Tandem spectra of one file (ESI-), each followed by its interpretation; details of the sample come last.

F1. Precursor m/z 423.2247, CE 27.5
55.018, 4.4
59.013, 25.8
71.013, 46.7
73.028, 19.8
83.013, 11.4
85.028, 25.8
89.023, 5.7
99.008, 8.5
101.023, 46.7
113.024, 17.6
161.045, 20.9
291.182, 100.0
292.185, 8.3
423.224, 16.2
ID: Mass differences fit C5H8O4 to 291.182. Formula candidates: C20H31N4O6- (score 0.15, explains 94%).

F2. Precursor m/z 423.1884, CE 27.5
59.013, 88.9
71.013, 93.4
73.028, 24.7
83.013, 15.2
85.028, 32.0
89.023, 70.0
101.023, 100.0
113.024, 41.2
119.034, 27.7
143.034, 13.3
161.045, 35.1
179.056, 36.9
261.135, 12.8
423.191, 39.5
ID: Mass differences fit C6H10O5 to 261.135. Formula candidates: C19H27N4O7- (score 0.22, explains 97%).

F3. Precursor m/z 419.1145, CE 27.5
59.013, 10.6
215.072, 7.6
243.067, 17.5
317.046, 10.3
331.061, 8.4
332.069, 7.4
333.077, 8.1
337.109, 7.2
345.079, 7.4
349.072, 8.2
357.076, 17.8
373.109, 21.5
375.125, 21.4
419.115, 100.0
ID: Mass differences fit CO2 to 375.125, CH2O2 to 373.109. Peaks explained: 375.125 C23H19O5-, 373.109 C23H17O5-, 357.076 C22H13O5-, 349.072 C20H13O6-, 331.061 C20H11O5-, 243.067 C14H11O4-. Best ion formula, uncertain: C24H19O7-. Estimated probability 0.56.

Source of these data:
Species named by the depositors: Lespedeza thunbergii subsp. Formosa
Acquired on: Q Exactive
Title: Reference metabolome of Lespedeza thunbergii subsp. Formosa, several tissues, redundant spectra removed
